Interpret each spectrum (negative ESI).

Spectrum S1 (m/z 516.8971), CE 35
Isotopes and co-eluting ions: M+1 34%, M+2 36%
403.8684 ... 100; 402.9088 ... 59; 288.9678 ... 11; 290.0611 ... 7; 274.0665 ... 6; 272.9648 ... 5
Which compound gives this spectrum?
Reads as inorganic or metal-containing ion. Estimated probability 0.80. Retention 566 s.

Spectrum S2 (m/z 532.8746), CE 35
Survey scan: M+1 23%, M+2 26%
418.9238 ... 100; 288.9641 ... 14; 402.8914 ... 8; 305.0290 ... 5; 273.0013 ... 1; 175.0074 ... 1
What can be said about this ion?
Reads as inorganic or metal-containing ion. Estimated probability 0.65. Retention 561 s.

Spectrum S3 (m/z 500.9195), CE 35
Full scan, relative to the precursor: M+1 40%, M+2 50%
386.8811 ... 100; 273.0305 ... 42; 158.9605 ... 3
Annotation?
Reads as inorganic or metal-containing ion. This scan alone may not settle the call. Estimated probability 0.78. Retention 563 s.

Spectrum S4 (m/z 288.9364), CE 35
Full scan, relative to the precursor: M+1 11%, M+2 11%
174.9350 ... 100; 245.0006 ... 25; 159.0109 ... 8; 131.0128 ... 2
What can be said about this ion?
Reads as inorganic or metal-containing ion. This scan alone may not settle the call. Estimated probability 0.78. Retention 555 s.

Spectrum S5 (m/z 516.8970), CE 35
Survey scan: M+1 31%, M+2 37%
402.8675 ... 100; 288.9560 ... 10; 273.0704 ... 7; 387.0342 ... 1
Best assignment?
Reads as inorganic or metal-containing ion. Estimated probability 0.65. Retention 560 s.

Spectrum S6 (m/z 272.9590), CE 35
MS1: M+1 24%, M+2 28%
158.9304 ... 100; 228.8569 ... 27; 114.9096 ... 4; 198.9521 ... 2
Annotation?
Reads as inorganic or metal-containing ion. Estimated probability 0.65. Retention 556 s.

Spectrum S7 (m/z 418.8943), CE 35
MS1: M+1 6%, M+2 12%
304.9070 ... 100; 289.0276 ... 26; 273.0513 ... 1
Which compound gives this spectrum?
Reads as inorganic or metal-containing ion. Estimated probability 0.80. Retention 564 s.

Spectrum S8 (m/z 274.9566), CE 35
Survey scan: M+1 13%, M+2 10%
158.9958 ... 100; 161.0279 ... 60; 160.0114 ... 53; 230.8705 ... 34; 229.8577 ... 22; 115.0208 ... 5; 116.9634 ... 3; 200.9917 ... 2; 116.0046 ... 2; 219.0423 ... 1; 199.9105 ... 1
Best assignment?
Reads as inorganic or metal-containing ion. This scan alone may not settle the call. Estimated probability 0.78. Retention 566 s.

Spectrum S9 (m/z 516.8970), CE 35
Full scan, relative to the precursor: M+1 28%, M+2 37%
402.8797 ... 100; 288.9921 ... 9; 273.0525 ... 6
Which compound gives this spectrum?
Reads as inorganic or metal-containing ion. This scan alone may not settle the call. Estimated probability 0.78. Retention 557 s.

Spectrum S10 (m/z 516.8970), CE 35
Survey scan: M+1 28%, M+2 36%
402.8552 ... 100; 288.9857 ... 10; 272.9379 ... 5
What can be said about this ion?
Reads as inorganic or metal-containing ion. This scan alone may not settle the call. Estimated probability 0.78. Retention 559 s.

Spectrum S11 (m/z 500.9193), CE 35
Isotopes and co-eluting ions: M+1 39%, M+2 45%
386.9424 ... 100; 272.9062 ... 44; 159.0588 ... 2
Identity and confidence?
Reads as inorganic or metal-containing ion. This scan alone may not settle the call. Estimated probability 0.78. Retention 561 s.

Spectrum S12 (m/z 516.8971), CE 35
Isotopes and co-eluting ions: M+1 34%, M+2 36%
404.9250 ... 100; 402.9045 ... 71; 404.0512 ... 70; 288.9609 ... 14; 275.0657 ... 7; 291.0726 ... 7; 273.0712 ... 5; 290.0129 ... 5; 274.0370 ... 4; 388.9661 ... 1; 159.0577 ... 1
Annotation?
Reads as inorganic or metal-containing ion. This scan alone may not settle the call. Estimated probability 0.78. Retention 566 s.

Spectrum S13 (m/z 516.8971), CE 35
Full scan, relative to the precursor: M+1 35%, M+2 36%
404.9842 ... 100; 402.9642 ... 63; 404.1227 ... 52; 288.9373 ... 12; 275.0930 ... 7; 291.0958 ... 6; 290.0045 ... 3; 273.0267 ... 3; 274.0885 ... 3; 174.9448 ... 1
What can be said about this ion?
Reads as inorganic or metal-containing ion. This scan alone may not settle the call. Estimated probability 0.78. Retention 564 s.

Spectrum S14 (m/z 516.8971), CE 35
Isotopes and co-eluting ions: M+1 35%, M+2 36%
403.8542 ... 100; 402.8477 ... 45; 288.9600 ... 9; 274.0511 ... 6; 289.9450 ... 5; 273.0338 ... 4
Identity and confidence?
Reads as inorganic or metal-containing ion. Estimated probability 0.65. Retention 563 s.

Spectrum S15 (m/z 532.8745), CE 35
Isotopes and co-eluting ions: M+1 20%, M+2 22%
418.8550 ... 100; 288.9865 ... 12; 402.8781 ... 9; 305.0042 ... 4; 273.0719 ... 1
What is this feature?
Reads as inorganic or metal-containing ion. Estimated probability 0.65. Retention 565 s.

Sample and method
Listed for the study as a whole: Petroselinum crispum, blank sample
Mass spectrometer: LTQ-FT (Thermo Fisher Scientific)
This injection: cultivar: Paramount; organism: Petroselinum crispum; treatment: greenhouse grown; tissue: shoot
Study: LC-MS analysis of parsley
